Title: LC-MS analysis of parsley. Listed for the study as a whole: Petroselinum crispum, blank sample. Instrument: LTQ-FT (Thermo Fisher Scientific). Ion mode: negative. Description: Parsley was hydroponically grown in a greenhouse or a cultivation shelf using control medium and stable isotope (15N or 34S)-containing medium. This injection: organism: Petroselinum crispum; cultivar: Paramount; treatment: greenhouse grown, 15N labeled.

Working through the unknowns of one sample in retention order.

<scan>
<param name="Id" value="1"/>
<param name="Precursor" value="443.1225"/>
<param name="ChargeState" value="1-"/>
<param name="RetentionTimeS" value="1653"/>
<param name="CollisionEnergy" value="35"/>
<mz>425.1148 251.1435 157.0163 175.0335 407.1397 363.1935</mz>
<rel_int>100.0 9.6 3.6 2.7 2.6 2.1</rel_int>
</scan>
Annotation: Formula candidates: C23H21F2N2O3S- (score 0.45, explains 75%). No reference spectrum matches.

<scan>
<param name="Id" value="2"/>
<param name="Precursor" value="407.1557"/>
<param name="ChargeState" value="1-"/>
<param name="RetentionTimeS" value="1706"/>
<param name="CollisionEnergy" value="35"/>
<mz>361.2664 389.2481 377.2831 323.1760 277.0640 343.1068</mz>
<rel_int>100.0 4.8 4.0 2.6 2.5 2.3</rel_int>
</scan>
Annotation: Tentative composition C17H27O11-. This scan alone may not settle the call. Much of the strong signal is not assigned to this ion.

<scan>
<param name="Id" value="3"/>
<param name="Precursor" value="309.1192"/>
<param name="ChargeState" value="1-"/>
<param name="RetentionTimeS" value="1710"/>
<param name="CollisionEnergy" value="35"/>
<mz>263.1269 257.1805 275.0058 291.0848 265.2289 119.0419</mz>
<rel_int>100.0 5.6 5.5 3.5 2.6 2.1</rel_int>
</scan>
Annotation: Formula candidates: C13H17N4O5- (score 0.08, explains 49%). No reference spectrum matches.

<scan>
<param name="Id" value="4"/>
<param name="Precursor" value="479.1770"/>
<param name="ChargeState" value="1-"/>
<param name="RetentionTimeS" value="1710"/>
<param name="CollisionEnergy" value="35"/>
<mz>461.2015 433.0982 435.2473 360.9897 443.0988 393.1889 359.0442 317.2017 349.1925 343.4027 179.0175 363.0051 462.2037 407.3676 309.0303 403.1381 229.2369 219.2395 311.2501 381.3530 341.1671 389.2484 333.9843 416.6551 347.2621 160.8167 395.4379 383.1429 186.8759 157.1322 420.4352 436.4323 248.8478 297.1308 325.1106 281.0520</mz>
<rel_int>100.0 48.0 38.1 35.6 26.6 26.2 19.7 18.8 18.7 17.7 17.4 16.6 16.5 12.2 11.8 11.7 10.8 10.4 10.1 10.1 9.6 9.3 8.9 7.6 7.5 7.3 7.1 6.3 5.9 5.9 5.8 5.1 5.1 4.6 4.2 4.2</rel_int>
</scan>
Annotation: Tentative composition C20H31O13-. Another ion of the same compound would help confirm this. Much of the strong signal is not assigned to this ion.

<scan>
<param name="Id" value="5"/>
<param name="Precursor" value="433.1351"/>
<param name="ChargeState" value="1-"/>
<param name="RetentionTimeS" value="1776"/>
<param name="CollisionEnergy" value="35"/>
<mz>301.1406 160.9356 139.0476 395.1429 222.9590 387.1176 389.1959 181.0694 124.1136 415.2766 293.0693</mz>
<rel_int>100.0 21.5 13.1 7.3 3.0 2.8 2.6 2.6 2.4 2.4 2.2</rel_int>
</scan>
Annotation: Tentative composition C18H25O12-. This scan alone may not settle the call. Much of the strong signal is not assigned to this ion.

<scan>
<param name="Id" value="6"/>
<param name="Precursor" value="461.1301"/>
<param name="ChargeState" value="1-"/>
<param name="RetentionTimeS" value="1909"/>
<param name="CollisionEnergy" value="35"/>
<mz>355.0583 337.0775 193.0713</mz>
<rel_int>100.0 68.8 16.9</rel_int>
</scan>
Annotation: Tentative composition C19H25O13-. Much of the strong signal is not assigned to this ion.

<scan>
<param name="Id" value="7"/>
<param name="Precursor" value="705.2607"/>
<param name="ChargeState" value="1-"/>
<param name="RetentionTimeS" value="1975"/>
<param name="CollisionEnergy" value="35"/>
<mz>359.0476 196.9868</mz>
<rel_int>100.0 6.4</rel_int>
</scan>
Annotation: Tentative composition C31H45O18-. This scan alone may not settle the call.

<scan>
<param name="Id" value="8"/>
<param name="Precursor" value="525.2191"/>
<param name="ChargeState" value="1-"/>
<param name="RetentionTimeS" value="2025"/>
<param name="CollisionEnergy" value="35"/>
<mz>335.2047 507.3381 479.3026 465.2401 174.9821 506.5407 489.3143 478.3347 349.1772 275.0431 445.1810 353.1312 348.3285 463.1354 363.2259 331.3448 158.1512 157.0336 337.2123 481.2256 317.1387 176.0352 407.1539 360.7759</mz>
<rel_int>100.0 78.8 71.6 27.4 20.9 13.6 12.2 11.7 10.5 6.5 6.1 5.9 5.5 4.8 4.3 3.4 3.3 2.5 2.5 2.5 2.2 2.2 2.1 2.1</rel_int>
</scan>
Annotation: Tentative composition C22H37O14-. This scan alone may not settle the call. Much of the strong signal is not assigned to this ion.

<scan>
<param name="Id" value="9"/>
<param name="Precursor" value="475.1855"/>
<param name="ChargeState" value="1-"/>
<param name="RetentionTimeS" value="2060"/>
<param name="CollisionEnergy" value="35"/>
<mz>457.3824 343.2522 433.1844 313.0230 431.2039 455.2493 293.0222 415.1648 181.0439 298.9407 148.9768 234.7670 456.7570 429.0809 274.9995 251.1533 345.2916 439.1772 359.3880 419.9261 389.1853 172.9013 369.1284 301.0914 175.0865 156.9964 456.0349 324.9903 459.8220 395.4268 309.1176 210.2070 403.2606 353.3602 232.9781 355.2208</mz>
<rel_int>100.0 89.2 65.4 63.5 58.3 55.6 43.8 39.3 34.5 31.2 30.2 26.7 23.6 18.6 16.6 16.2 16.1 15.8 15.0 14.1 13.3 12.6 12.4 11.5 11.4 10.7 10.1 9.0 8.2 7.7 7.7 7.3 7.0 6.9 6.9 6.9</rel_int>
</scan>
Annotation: Precursor loses C2H4O2 to 415.1648, C3H2O3 to 389.1853. No formula scored well. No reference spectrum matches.

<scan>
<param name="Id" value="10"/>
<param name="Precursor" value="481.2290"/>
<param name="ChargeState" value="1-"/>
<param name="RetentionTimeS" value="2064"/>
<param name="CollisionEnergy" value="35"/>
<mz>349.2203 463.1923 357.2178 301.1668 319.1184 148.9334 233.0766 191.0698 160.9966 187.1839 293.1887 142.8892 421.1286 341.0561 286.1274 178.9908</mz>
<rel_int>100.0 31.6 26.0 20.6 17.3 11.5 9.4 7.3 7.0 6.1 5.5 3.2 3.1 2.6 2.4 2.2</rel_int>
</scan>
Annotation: Precursor loses C6H12O6 to 301.1668. Tentative composition C21H37O12-. Another ion of the same compound would help confirm this.

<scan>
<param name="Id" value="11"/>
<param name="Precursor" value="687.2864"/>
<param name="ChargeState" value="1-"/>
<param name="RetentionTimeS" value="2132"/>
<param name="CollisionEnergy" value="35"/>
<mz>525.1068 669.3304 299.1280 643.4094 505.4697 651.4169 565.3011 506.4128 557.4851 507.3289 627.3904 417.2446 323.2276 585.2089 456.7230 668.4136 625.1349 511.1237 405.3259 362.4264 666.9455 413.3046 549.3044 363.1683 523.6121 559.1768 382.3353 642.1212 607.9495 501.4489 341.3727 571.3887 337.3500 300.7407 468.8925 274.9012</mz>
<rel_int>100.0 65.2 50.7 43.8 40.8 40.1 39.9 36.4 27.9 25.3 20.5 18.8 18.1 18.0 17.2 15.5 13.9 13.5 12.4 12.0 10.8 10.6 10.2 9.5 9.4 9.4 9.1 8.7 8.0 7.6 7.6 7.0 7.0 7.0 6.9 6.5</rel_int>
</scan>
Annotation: Tentative composition C32H47O16-. Much of the strong signal is not assigned to this ion.

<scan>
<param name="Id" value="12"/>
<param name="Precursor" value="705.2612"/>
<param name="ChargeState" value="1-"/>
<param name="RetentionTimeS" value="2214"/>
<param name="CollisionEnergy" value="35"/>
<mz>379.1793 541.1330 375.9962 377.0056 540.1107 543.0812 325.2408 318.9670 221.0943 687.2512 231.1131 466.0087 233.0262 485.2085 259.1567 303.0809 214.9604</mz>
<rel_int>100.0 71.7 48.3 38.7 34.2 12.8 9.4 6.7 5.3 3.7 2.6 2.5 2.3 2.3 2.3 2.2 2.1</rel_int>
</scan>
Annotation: Formula candidates: C25H46N4O17P- (score 0.32, explains 90%). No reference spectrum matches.

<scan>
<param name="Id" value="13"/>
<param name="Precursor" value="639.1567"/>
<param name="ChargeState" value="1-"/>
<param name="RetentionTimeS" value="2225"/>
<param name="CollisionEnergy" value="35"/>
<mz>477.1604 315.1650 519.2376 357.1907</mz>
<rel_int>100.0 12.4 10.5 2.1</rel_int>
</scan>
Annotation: Tentative composition C28H31O17-. This scan alone may not settle the call.

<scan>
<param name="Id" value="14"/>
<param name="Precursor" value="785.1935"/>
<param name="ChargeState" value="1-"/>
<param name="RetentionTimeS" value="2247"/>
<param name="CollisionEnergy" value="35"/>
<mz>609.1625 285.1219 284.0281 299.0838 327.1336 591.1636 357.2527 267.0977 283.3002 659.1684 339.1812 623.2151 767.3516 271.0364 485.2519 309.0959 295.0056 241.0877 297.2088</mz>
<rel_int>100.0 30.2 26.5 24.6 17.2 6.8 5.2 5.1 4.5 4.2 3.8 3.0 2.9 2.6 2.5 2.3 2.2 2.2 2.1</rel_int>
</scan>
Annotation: Precursor loses C6H8O6 to 609.1625. Tentative composition C37H37O19-. This scan alone may not settle the call.

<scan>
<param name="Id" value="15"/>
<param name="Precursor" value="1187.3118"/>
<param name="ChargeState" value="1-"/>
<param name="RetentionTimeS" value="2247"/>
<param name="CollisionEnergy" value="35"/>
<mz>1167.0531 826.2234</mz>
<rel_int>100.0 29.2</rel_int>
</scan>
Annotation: The ion is C54H59O30-. This scan alone may not settle the call. Much of the strong signal is not assigned to this ion.

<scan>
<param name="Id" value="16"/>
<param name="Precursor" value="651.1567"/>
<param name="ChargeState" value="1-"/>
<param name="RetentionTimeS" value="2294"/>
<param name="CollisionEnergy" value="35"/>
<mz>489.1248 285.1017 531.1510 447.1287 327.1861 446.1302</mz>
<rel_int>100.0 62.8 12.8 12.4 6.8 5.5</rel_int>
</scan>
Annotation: Fragment formulas: 531.1510 C26H27O12-, 489.1248 C20H25O14-. Tentative composition C29H31O17-.
